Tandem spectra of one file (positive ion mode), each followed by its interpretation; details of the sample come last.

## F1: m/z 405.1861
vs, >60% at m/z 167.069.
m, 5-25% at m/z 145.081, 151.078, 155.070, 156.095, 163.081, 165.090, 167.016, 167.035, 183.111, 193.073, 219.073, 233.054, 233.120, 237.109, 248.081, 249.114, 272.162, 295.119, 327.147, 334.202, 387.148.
Composition C22H29O7+; not identified further. A better scan would help confirm this. Observed at 3.0 min.
Annotated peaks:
155.070 C8H11O3+
165.090 C10H13O2+
167.035 C8H7O4+
167.069 C9H11O3+
249.114 C14H17O4+
295.119 C15H19O6+
327.147 C16H23O7+

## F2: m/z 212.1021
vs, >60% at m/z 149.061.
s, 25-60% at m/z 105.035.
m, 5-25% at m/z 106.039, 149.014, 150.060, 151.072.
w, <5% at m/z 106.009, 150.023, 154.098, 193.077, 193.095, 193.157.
Formula candidates: C9H14N3O3+, score 0.27. Observed at 3.4 min.

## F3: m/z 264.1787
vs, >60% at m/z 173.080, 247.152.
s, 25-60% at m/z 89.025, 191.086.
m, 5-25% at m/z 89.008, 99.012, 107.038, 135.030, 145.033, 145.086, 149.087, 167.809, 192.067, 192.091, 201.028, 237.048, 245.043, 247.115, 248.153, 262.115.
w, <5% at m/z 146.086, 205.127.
Ion formula probably C12H26NO5+. This ion alone may not settle the call. Observed at 4.9 min.
Annotated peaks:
135.030 C4H7O5+
145.086 C7H13O3+
247.152 C12H23O5+

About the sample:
Source: Homo sapiens
Acquired on: maXis
Preparation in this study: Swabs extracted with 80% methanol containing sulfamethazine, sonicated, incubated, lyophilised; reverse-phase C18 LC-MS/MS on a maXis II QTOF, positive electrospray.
Sample: method: reverse phase C18, positive ESI, maXis II; clinical group: deceased; material: skin swab; extract: 80% methanol; treatment: decomposition of donor body outdoors
Data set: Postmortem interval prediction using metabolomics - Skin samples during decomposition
